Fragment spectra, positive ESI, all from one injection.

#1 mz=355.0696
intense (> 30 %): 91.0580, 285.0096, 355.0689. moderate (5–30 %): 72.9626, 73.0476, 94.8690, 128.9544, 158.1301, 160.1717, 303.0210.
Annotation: Likely siloxane background ion. RT = 0.7 min

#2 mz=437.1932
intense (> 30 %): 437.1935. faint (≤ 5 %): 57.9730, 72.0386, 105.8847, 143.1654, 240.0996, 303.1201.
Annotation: Ion formula C24H30NaO6+; adduct and structure open. This scan alone may not settle the call. RT = 0.6 min

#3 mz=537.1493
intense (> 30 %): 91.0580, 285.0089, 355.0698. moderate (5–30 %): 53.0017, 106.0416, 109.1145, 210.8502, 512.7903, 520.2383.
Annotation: Likely siloxane background ion. This scan alone may not settle the call. RT = 0.6 min

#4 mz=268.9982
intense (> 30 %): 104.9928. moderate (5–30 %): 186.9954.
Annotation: Reads as salt cluster ion (C6H9O6Na4+). RT = 0.6 min

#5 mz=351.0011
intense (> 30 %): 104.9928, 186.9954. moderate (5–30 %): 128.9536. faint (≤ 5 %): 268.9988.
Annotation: Reads as salt cluster ion (C8H12O8Na5+). RT = 0.5 min

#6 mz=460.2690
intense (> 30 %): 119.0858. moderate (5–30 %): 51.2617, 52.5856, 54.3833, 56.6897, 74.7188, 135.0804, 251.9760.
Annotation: Best ion formula, uncertain: C26H38NO6+. This scan alone may not settle the call. RT = 0.6 min.
Peaks:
- 135.0804: C9H11O+
- 119.0858: C9H11+

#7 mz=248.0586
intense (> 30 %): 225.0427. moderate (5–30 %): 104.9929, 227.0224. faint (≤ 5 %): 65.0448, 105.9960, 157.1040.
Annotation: Likely siloxane background ion. RT = 0.8 min

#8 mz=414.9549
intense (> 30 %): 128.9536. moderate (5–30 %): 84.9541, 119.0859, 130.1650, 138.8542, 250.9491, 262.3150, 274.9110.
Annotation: Likely inorganic or metal-containing ion. The spectrum may be mixed. RT = 0.4 min

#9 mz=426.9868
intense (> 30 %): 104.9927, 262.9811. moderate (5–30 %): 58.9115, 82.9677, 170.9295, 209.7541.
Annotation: Likely inorganic or metal-containing ion. RT = 0.5 min

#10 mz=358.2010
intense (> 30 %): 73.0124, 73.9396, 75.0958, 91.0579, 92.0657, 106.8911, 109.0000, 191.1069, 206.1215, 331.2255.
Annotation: Best ion formula, uncertain: C21H28NO4+. Much of the strong signal is not assigned to this ion. RT = 0.5 min

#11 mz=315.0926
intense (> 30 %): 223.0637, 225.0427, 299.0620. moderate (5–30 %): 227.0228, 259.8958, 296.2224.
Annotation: Likely siloxane background ion. RT = 0.7 min

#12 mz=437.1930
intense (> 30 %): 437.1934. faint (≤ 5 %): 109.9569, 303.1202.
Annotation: Ion formula C24H30NaO6+; adduct and structure open. This scan alone may not settle the call. RT = 0.7 min.
Structure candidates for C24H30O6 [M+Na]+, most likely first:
- Eplerenone, COC(=O)C1CC2=CC(=O)CCC2(C)C23OC2CC2(C)C(CCC24CCC(=O)O4)C13 (0.09)
- CCc1ccc(C2OC3COC(c4ccc(CC)cc4)OC3C(C(O)CO)O2)cc1 (0.03)
- other (0.88)
Peaks:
- 437.1934: C24H30NaO6+ (precursor)
- 303.1202: C15H20NaO5+

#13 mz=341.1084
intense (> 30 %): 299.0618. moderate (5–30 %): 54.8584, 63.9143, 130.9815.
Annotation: Best ion formula, uncertain: C12H21O11+. This scan alone may not settle the call. RT = 0.7 min.
Peaks:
- 299.0618: C9H15O11+

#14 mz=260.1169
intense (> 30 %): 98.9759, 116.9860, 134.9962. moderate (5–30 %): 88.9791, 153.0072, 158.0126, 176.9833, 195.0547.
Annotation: Reads as calcium adduct ion (CaC10H22NO4+). RT = 0.7 min

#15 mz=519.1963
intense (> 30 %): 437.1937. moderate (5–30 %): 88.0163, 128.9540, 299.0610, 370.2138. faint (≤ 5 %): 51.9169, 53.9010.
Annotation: Likely siloxane background ion. This scan alone may not settle the call. RT = 0.5 min

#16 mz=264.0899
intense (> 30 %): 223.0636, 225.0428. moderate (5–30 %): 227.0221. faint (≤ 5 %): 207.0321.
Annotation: Likely siloxane background ion. RT = 0.7 min

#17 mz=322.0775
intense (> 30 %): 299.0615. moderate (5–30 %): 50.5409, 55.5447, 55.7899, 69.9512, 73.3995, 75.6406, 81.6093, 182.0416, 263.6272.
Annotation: Likely siloxane background ion. This scan alone may not settle the call. RT = 0.6 min

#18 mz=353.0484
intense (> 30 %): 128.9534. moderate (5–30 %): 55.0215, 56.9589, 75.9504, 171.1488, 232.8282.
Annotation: Likely inorganic or metal-containing ion. RT = 0.7 min

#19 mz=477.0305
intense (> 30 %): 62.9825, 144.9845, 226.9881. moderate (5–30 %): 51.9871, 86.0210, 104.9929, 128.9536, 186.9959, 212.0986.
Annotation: Likely inorganic or metal-containing ion. RT = 0.5 min

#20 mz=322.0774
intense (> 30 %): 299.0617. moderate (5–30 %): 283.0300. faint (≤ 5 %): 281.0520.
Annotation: Likely siloxane background ion. RT = 0.8 min

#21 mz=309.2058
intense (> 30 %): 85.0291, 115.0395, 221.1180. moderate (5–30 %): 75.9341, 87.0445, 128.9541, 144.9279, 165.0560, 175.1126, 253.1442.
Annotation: C18H29O4+; most likely C18H28O4 as [M+H]+. No structure assigned. RT = 0.7 min.
Peaks:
- 253.1442: C14H21O4+
- 221.1180: C13H17O3+
- 175.1126: C12H15O+
- 165.0560: C9H9O3+
- 115.0395: C5H7O3+
- 87.0445: C4H7O2+
- 85.0291: C4H5O2+

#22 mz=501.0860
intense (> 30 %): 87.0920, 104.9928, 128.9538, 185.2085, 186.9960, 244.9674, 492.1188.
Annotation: Best ion formula, uncertain: C23H21F3KN2O3S+. Another ion of the same compound would help confirm this. RT = 0.5 min.
Peaks:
- 104.9928: C2H2FN2S+
- 87.0920: C4H11N2+

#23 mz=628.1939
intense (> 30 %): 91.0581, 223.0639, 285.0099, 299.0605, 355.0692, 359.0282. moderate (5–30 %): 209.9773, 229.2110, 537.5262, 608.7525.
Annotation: Likely siloxane background ion. RT = 0.5 min

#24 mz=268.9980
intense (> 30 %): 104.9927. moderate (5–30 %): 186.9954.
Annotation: Reads as salt cluster ion (C6H9O6Na4+). RT = 0.5 min

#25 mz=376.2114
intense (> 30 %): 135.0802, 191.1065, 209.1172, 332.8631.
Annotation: Likely Bisphenol A (2,3-dihydroxypropyl) glycidyl ether, CC(C)(c1ccc(OCC(O)CO)cc1)c1ccc(OCC2CO2)cc1 (C21H26O5, [M+NH4]+). Class: Benzene and substituted derivatives. RT = 0.7 min.
Structure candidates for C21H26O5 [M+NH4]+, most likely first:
- Bisphenol A (2,3-dihydroxypropyl) glycidyl ether, CC(C)(c1ccc(OCC(O)CO)cc1)c1ccc(OCC2CO2)cc1 (0.81)
- COC(O)COc1ccc(C(C)(C)c2ccc(OCC3CO3)cc2)cc1 (0.10)
- other (0.09)
Peaks:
- 209.1172: C12H17O3+ from *C(C)(C)c1ccc(OCC(O)CO)cc1
- 191.1065: C12H15O2+ from *C(C)(C)c1ccc(OCC2CO2)cc1
- 135.0802: C9H11O+

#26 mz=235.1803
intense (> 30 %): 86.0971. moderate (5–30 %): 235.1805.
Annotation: C14H23N2O+; most likely C14H22N2O as [M+H]+. No structure assigned. This scan alone may not settle the call. RT = 0.7 min.
Peaks:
- 235.1805: C14H23N2O+ (precursor)
- 86.0971: C5H12N+

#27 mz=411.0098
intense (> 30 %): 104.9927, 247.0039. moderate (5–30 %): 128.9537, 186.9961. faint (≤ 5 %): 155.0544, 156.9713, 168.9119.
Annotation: Ranked ion formulas (unconfirmed): C10H13N4O10P2+ 0.64. Top candidate: [M+H]+ of C10H12N4O10P2. RT = 0.5 min

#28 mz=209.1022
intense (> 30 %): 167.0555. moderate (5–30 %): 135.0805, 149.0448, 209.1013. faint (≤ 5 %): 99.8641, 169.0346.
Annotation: Best ion formula, uncertain: C8H17O6+. The spectrum may be mixed. RT = 0.4 min.
Structure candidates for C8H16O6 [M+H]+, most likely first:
- propan-2-yl (2S,3R,4R)-2,3,4,5-tetrahydroxypentanoate, CC(C)OC(=O)C(O)C(O)C(O)CO (0.19)
- other (0.81)
Peaks:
- 209.1013: C8H17O6+ (precursor)
- 167.0555: C5H11O6+
- 149.0448: C5H9O5+

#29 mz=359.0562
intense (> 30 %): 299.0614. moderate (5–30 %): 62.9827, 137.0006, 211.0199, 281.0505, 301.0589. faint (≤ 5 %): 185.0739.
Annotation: Likely siloxane background ion. RT = 0.8 min

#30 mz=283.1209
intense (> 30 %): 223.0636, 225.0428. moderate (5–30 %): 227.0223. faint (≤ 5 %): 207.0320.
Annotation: Likely siloxane background ion. RT = 0.7 min

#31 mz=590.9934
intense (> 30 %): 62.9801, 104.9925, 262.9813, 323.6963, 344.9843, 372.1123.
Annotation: Likely inorganic or metal-containing ion. RT = 0.6 min

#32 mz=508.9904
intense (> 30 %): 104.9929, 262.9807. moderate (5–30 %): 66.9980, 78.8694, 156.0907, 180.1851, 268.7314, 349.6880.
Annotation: Likely inorganic or metal-containing ion. This scan alone may not settle the call. RT = 0.5 min

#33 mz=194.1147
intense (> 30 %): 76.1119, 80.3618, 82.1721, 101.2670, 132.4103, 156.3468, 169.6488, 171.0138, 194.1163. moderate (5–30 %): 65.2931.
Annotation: Ion formula C9H17NNaO2+; adduct and structure open. Another ion of the same compound would help confirm this. Much of the strong signal is not assigned to this ion. RT = 0.5 min

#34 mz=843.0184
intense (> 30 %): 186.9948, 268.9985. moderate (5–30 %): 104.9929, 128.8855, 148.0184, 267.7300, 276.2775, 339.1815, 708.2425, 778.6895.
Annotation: Reads as salt cluster ion (C20H30O20Na11+). RT = 0.5 min

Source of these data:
Organism or sample type: Homo sapiens
Mass spectrometer: Thermo Scientific Q Exactive Orbitrap
Material: cerebrospinal fluid
Treatment: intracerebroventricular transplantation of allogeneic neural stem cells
Method: lipidomics positive mode
Clinical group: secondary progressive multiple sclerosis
Time: 12 months after transplantation
Sample: time group: FU12
Title: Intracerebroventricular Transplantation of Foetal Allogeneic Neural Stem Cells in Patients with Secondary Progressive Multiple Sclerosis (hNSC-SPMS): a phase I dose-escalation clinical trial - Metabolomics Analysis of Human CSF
